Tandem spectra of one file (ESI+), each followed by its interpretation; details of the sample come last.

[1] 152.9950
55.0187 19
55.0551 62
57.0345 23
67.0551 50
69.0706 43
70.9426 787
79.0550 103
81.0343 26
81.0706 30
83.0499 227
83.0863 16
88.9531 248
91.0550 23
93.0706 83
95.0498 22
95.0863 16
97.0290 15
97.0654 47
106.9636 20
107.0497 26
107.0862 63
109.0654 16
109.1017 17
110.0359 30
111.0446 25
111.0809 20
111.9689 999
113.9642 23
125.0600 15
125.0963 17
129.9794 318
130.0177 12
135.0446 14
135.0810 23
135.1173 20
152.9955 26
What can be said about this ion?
Unknown. tR 406 s.

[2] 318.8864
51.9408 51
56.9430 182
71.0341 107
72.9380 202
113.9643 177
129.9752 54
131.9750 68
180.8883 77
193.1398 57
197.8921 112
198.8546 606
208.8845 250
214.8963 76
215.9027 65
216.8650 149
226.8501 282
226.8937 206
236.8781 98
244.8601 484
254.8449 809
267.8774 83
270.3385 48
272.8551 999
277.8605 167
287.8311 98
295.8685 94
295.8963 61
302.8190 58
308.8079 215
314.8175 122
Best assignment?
Reads as inorganic or metal-containing ion. tR 406 s.

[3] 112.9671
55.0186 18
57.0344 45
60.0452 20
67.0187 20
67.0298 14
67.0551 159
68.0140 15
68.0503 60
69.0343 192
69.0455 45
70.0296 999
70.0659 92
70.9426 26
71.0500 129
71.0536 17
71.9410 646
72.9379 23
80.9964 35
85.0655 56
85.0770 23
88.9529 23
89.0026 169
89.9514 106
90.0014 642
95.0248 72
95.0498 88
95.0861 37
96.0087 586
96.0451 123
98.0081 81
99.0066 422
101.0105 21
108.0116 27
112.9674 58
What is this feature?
Unknown. tR 406 s.

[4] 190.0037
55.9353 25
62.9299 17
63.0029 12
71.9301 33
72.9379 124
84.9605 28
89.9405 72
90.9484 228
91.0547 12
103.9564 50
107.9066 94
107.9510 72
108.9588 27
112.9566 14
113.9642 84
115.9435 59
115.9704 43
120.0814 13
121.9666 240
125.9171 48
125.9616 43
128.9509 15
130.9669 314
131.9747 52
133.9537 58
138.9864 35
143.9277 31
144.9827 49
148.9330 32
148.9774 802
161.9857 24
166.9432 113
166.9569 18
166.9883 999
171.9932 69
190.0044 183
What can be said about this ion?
Reads as inorganic or metal-containing ion. tR 407 s.

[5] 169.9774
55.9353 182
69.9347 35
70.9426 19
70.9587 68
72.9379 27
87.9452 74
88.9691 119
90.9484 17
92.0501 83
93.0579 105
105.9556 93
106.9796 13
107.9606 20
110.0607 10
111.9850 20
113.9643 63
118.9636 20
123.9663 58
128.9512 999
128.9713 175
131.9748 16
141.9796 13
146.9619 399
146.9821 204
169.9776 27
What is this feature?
Reads as inorganic or metal-containing ion. tR 407 s.

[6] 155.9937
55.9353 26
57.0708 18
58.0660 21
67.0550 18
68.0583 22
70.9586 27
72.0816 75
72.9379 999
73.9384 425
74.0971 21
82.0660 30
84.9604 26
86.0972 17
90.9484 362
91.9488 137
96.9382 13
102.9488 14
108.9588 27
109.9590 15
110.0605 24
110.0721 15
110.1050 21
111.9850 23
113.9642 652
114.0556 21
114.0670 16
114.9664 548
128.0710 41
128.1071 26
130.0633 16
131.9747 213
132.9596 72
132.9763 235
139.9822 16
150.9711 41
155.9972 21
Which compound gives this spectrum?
Reads as inorganic or metal-containing ion. tR 407 s.

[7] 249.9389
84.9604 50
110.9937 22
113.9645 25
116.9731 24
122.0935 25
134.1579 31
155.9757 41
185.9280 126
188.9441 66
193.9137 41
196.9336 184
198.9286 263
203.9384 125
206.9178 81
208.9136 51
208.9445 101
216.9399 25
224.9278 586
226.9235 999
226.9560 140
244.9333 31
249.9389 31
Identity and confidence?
Reads as inorganic or metal-containing ion. tR 408 s.

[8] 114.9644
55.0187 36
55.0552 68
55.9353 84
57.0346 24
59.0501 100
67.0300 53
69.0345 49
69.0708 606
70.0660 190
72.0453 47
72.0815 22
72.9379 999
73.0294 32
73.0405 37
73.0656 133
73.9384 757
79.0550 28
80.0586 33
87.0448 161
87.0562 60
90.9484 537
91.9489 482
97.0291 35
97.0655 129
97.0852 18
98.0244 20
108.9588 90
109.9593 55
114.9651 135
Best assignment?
Not annotated. tR 409 s.

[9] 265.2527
55.0551 295 C4H7+
55.9353 88
57.0707 193 C4H9+
67.0551 285 C5H7+
69.0707 362 C5H9+
70.9349 81
71.0863 138 C5H11+
72.9381 102
79.0550 164 C6H7+
81.0707 382 C6H9+
83.0863 260 C6H11+
85.1019 62 C6H13+
90.9479 55
91.0550 95 C7H7+
93.0705 238 C7H9+
95.0861 449 C7H11+
97.0655 123 C6H9O+
97.1020 97 C7H13+
107.0862 180 C8H11+
109.1017 195 C8H13+
111.1174 114 C8H15+
121.1016 180 C9H13+
135.1171 221 C10H15+
149.1330 113 C11H17+
177.1653 57 C13H21+
180.8888 273
197.8913 271
208.8837 999
215.9024 70
226.8941 907
236.8783 217
237.8431 68
246.8622 59
247.2423 257
254.8890 145
265.2532 709 precursor
What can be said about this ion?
The ion is C18H33O+. Class: Fatty Acyls. tR 412 s.

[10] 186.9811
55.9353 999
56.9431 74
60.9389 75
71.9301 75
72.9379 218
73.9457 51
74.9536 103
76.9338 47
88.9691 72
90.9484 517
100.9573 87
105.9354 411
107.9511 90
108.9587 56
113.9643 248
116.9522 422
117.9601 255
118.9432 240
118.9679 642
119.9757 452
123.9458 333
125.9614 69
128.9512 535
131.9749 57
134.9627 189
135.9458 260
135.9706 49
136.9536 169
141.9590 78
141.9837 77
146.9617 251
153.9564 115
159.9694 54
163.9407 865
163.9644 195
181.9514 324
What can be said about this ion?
Reads as inorganic or metal-containing ion. tR 412 s.

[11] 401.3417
69.0707 104 C5H9+
70.9785 71
79.0554 59 C6H7+
81.0707 171 C6H9+
84.9601 96
93.0708 58 C7H9+
95.0863 192 C7H11+
105.0705 82 C8H9+
109.1018 81 C8H13+
125.0601 58 C7H9O2+
133.1014 71 C10H13+
135.1169 63 C10H15+
145.1019 70 C11H13+
147.1169 56 C11H15+
159.1180 63 C12H15+
175.1117 76
194.8245 60
238.7879 54
264.9594 58
301.6699 60
311.8456 51
383.3312 179
401.3424 999 precursor
Identity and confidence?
Tentatively alfacalcidol, C=C1C(=CC=C2CCCC3(C)C2CCC3C(C)CCCC(C)C)CC(O)CC1O or a related isomer (C27H44O2, [M+H]+). tR 413 s.
Ranked candidates for C27H44O2 [M+H]+: alfacalcidol, C=C1C(=CC=C2CCCC3(C)C2CCC3C(C)CCCC(C)C)CC(O)CC1O, p=0.39; CC(C)CCCC(C)C1CCC2C3CC=C4CC(=O)C(O)CC4(C)C3CCC12C, p=0.12; 7-Dehydrocholesterol 5,6-oxide, CC(C)CCCC(C)C1CCC2C3=CC4OC45CC(O)CCC5(C)C3CCC21C, p=0.09; 5alpha-Cholestane-3,6-dione, CC(C)CCCC(C)C1CCC2C3CC(=O)C4CC(=O)CCC4(C)C3CCC12C, p=0.08; CC(C)CCCC(C)C1CCC2C3C(O)C(=O)C4CC=CCC4(C)C3CCC12C, p=0.05; none of these, p=0.27

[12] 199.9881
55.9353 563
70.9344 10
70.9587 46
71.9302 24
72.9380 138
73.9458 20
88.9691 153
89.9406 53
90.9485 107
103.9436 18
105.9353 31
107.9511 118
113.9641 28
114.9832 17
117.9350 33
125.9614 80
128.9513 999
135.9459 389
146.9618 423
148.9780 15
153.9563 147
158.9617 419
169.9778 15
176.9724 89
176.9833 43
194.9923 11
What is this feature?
Reads as inorganic or metal-containing ion. tR 414 s.

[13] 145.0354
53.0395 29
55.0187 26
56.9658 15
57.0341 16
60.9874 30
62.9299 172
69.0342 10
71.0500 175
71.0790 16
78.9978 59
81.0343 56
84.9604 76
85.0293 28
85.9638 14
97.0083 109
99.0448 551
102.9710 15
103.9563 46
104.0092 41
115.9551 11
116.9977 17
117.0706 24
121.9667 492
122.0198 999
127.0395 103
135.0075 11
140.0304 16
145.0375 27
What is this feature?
Not annotated. tR 414 s.

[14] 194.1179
58.0660 229 C3H8N+
70.9427 14
82.0738 14
82.9340 135
83.9417 10
101.9519 13
102.9492 11
107.0497 139 C7H7O+
108.9615 20
111.9691 15
113.9643 11
117.9568 10
118.9548 52
119.9625 22
120.0815 12
125.9646 13
129.9471 18
135.0445 888 C8H7O2+
141.9708 224
142.9785 54
147.9572 61
149.0602 22
152.9329 14
152.9621 13
155.9749 10
156.9578 27
170.9144 159
170.9439 11
170.9734 280
188.9251 281
194.1182 999 precursor
What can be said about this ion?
Ion C11H16NO2+, likely [M+H]+ of C11H15NO2; structure open. This scan alone may not settle the call. tR 414 s.

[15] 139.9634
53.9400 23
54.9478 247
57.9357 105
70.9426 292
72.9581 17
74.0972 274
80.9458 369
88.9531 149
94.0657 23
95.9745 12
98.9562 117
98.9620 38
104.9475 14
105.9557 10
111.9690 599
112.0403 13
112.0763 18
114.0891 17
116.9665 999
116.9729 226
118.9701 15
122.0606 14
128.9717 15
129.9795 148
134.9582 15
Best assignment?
Reads as inorganic or metal-containing ion. tR 415 s.

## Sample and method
Organism: Mus musculus
MS platform: Q Exactive Plus
Study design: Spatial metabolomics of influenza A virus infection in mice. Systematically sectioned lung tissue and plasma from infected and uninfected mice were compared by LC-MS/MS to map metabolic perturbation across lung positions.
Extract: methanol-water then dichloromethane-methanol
Material: lung tissue
Method: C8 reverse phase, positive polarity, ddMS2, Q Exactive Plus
Health: healthy
Latitude and longitude as deposited: 35.19 N, 97.44 W
Treatment: uninfected control
Data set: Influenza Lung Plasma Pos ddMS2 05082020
